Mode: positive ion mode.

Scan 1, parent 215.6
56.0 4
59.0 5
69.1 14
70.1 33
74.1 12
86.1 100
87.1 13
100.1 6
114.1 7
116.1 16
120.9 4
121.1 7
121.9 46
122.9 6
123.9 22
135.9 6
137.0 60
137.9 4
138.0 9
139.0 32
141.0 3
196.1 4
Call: Reads as inorganic or metal-containing ion. This scan alone may not settle the call. RT 5.2 min.

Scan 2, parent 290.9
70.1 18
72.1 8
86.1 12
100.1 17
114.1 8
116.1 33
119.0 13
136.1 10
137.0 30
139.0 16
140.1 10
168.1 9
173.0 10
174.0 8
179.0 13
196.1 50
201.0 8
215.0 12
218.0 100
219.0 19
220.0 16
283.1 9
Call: Reads as inorganic or metal-containing ion. This scan alone may not settle the call. RT 5.2 min.

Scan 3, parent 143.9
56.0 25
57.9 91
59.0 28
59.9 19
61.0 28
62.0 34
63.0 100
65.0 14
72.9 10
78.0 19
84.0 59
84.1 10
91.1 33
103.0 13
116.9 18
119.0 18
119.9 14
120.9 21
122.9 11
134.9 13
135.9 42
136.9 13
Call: Reads as inorganic or metal-containing ion. This scan alone may not settle the call. RT 5.2 min.

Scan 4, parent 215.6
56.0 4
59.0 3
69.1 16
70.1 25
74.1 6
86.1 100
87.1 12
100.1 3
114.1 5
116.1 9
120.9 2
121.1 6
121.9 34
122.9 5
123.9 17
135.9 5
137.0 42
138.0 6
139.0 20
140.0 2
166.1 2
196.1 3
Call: Reads as inorganic or metal-containing ion. This scan alone may not settle the call. RT 5.2 min.

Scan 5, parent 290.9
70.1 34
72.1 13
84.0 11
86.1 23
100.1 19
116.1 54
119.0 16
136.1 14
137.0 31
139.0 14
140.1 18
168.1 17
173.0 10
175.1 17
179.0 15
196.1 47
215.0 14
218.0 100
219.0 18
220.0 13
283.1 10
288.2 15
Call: Reads as inorganic or metal-containing ion. This scan alone may not settle the call. RT 5.2 min.

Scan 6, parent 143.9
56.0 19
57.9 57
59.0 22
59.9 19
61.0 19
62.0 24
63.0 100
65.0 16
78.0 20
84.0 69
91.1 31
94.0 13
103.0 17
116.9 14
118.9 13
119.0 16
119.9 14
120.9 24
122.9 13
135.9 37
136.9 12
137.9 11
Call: Reads as inorganic or metal-containing ion. This scan alone may not settle the call. RT 5.3 min.

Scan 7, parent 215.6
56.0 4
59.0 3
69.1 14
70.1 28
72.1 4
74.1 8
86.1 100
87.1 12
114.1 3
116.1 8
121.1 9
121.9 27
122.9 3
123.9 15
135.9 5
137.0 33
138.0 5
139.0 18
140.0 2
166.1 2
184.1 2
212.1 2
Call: Reads as inorganic or metal-containing ion. This scan alone may not settle the call. RT 5.3 min.

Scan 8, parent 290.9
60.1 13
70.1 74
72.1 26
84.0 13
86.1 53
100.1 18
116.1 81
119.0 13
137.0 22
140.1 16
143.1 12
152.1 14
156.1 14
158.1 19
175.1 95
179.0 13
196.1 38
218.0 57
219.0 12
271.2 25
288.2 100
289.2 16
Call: Reads as inorganic or metal-containing ion. This scan alone may not settle the call. RT 5.3 min.

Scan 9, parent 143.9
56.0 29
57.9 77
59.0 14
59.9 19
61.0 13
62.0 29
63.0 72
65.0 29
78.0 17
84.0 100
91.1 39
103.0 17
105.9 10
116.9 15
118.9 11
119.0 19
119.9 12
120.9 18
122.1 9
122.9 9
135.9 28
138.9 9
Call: Reads as inorganic or metal-containing ion. This scan alone may not settle the call. RT 5.3 min.

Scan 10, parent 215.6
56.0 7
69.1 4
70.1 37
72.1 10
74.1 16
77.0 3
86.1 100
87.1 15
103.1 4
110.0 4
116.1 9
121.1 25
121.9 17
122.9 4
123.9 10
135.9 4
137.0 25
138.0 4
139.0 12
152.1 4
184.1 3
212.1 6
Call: Reads as inorganic or metal-containing ion. This scan alone may not settle the call. RT 5.3 min.

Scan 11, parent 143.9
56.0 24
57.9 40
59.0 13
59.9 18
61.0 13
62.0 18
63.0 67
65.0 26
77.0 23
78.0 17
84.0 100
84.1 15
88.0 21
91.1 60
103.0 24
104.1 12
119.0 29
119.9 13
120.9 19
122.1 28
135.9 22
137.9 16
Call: Reads as inorganic or metal-containing ion. This scan alone may not settle the call. RT 5.3 min.

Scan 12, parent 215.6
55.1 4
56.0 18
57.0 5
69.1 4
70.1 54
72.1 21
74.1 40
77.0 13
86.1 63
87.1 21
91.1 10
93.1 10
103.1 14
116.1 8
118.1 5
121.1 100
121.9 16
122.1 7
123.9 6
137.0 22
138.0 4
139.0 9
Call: Reads as inorganic or metal-containing ion. This scan alone may not settle the call. RT 5.3 min.

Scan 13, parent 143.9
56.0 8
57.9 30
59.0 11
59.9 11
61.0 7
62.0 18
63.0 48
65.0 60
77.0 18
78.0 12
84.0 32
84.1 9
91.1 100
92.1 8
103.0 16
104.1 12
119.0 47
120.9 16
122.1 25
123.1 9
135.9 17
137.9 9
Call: Reads as inorganic or metal-containing ion. This scan alone may not settle the call. RT 5.3 min.

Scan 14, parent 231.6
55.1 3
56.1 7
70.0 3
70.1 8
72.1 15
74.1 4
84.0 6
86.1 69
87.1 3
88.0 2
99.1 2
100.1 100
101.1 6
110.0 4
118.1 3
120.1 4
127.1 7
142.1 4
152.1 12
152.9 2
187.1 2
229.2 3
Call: Reads as inorganic or metal-containing ion. This scan alone may not settle the call. RT 5.3 min.

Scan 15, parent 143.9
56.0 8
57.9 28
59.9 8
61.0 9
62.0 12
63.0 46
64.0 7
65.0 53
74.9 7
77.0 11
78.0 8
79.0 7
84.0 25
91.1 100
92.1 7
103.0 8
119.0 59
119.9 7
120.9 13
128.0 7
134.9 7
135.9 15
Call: Reads as inorganic or metal-containing ion. This scan alone may not settle the call. RT 5.3 min.

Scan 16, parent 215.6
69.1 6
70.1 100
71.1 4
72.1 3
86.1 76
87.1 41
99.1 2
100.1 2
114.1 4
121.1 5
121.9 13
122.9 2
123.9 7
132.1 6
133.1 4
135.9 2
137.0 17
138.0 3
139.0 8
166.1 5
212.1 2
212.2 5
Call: Reads as inorganic or metal-containing ion. This scan alone may not settle the call. RT 5.3 min.

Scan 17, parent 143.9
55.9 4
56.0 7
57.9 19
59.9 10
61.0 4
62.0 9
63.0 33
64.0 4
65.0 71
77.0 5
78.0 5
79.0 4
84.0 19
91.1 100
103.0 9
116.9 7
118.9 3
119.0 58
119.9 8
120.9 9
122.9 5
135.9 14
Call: Reads as inorganic or metal-containing ion. This scan alone may not settle the call. RT 5.4 min.

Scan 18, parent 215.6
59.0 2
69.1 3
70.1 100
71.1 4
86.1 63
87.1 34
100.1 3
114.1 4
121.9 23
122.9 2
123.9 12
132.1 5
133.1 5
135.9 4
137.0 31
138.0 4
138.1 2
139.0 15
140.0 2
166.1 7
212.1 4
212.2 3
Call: Reads as inorganic or metal-containing ion. This scan alone may not settle the call. RT 5.4 min.

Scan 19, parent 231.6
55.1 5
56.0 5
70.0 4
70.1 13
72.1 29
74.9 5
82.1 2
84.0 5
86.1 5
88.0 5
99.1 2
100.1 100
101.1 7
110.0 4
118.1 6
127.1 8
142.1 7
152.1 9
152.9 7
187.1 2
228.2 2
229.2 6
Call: Reads as inorganic or metal-containing ion. This scan alone may not settle the call. RT 5.4 min.

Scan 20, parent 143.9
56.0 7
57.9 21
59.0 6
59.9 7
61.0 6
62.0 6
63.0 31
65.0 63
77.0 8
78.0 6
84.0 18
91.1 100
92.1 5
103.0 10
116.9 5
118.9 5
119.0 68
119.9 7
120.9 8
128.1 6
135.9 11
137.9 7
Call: Reads as inorganic or metal-containing ion. This scan alone may not settle the call. RT 5.4 min.

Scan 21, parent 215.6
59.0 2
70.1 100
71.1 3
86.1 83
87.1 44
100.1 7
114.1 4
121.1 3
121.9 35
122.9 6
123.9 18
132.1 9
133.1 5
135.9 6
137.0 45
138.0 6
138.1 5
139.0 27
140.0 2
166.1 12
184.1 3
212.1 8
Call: Reads as inorganic or metal-containing ion. This scan alone may not settle the call. RT 5.4 min.

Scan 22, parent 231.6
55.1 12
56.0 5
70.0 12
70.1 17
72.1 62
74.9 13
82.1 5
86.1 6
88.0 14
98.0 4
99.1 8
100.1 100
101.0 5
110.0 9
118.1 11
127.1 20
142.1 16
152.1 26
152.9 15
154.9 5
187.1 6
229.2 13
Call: Reads as inorganic or metal-containing ion. This scan alone may not settle the call. RT 5.4 min.

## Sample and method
Source: Brachypodium distachyon
Instrument: TripleTOF 6600
Preparation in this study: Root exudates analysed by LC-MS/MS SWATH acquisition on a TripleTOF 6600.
Material: root exudate
Method: LC-MS/MS SWATH, TripleTOF 6600
Study: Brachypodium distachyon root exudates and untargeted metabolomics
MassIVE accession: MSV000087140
